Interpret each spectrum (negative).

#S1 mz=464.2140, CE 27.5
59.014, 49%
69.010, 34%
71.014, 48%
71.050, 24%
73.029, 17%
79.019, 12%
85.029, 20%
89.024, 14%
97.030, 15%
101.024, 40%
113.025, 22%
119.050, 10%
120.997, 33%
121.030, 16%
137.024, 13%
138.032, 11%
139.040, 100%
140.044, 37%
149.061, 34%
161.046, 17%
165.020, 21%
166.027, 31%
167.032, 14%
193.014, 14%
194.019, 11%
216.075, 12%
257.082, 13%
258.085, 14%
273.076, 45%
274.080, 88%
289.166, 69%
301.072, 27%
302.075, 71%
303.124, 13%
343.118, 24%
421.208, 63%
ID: Mass differences fit HNCO to 421.208. Small ions: 161.046 C6H9O5-, 139.040 C7H7O3-, 113.025 C5H5O3-, 101.024 C4H5O3-, 97.030 C5H5O2-, 89.024 C3H5O3-, 85.029 C4H5O2-, 79.019 C5H3O-, 73.029 C3H5O2-, 71.050 C4H7O-, 71.014 C3H3O2-, 69.010 C2HN2O-, 59.014 C2H3O2-.

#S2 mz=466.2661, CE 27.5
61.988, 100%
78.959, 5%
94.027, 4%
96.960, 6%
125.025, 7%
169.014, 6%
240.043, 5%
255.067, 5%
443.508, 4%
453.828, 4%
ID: Candidate ion formulas, none certain: C21H40NO10- (72% of fragment height). Under C21H40NO10-: main product ions: 255.067 C15H11O4-, 169.014 C7H5O5-, 125.025 C6H5O3-.

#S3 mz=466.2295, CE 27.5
55.019, 4%
59.014, 21% [C2H3O2-]
67.019, 6% [C4H3O-]
71.014, 25% [C3H3O2-]
72.993, 5% [C2HO3-]
73.029, 10% [C3H5O2-]
79.019, 5% [C5H3O-]
83.014, 8% [C4H3O2-]
85.030, 14% [C4H5O2-]
89.024, 7% [C3H5O3-]
95.014, 11% [C5H3O2-]
97.029, 5% [C5H5O2-]
99.009, 10% [C4H3O3-]
101.024, 18% [C4H5O3-]
107.014, 18%
111.009, 15% [C5H3O3-]
113.025, 10% [C5H5O3-]
123.009, 73%
124.017, 6%
125.025, 79% [C6H5O3-]
127.004, 5% [C5H3O4-]
136.988, 9%
137.025, 4% [C7H5O3-]
139.004, 33%
140.012, 24% [C6H4O4-•]
141.019, 9% [C6H5O4-]
151.004, 54%
153.019, 4% [C7H5O4-]
168.006, 29% [C7H4O5-•]
169.014, 100% [C7H5O5-]
211.025, 31% [C9H7O6-]
271.046, 21%
291.182, 13% [C14H27O6-]
313.057, 5%
390.124, 9%
423.224, 17% [C19H35O10-]
ID: Tentative composition C20H36NO11-. (p = 0.60).
Chance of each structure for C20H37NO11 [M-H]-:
  CCCCCCOC1OC(CO)C(O)C(OC2OC(CO)C(O)C(O)C2O)C1NC(C)=O (15%)
  other (85%)

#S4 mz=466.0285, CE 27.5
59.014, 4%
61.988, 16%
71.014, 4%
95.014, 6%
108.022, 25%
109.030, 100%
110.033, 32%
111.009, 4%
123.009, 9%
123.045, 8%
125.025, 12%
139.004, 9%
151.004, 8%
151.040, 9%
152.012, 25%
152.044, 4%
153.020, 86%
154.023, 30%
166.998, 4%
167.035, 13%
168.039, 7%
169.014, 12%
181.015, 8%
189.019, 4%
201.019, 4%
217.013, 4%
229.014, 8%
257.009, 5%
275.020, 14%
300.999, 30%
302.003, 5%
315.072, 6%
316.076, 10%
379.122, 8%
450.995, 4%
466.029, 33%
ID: Small ions: 125.025 C6H5O3-, 123.045 C7H7O2-, 109.030 C6H5O2-, 95.014 C5H3O2-.

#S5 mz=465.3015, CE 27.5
389.248, 6%
404.270, 2%
405.279, 2%
419.296, 86% [C29H39O2-]
420.299, 12%
421.311, 6% [C29H41O2-]
465.301, 100% [C30H41O4- precursor]
ID: Tentative composition C30H41O4-. (p = 0.89).

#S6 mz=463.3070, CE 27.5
59.014, 3% [C2H3O2-]
71.014, 1% [C3H3O2-]
85.030, 1%
85.066, 3% [C5H9O-]
87.045, 1%
89.024, 1% [C3H5O3-]
95.014, 3% [C5H3O2-]
111.045, 2% [C6H7O2-]
113.024, 1%
121.029, 1%
125.024, 1% [C6H5O3-]
135.082, 1%
137.024, 1%
141.056, 1%
165.056, 1%
166.064, 1%
169.124, 4% [C10H17O2-]
179.071, 2% [C10H11O3-]
181.087, 2% [C10H13O3-]
183.067, 4% [C9H11O4-]
207.066, 3% [C11H11O4-]
225.077, 13% [C11H13O5-]
299.993, 1%
300.026, 1%
300.998, 1%
301.108, 1%
371.250, 1%
371.295, 8% [C25H39O2-]
373.311, 11% [C25H41O2-]
374.317, 1%
399.292, 2% [C26H39O3-]
419.317, 26% [C26H43O4-]
420.321, 3%
445.188, 3%
445.292, 3%
463.307, 100% [C27H43O6- precursor]
ID: Ion C27H43O6-, likely [M-H]- of C27H44O6; structure open. (p = 0.75).

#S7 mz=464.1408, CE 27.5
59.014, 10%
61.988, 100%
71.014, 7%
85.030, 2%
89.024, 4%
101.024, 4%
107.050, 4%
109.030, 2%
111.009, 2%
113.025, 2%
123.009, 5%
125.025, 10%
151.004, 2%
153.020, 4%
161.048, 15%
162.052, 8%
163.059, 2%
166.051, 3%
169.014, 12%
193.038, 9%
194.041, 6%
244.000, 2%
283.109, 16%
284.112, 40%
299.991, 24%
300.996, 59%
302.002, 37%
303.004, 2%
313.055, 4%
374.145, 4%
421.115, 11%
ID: Small ions: 125.025 C6H5O3-, 71.014 C3H3O2-, 59.014 C2H3O2-.

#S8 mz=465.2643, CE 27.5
60.993, 1% [CHO3-]
61.988, 1%
68.893, 1%
69.898, 1%
69.902, 3%
78.959, 1%
109.030, 1% [C6H5O2-]
137.061, 1% [C8H9O2-]
152.996, 1%
161.061, 1% [C10H9O2-]
177.897, 1%
186.069, 2%
187.076, 17% [C12H11O2-]
197.004, 1%
199.077, 2% [C13H11O2-]
200.083, 1%
307.169, 1%
321.184, 2%
350.951, 1%
357.184, 2%
373.217, 7% [C26H29O2-]
387.232, 2% [C27H31O2-]
388.241, 10% [C27H32O2-•]
389.248, 3%
391.227, 1% [C26H31O3-]
403.264, 7% [C28H35O2-]
405.243, 2% [C27H33O3-]
406.250, 1%
420.232, 1%
421.316, 5%
450.245, 1%
465.265, 100% [C29H37O5- precursor]
ID: Tentative composition C29H37O5-. (p = 0.87).

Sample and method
Organism listed for the study: Callistemon rigidus
Mass spectrometer: Q Exactive
Data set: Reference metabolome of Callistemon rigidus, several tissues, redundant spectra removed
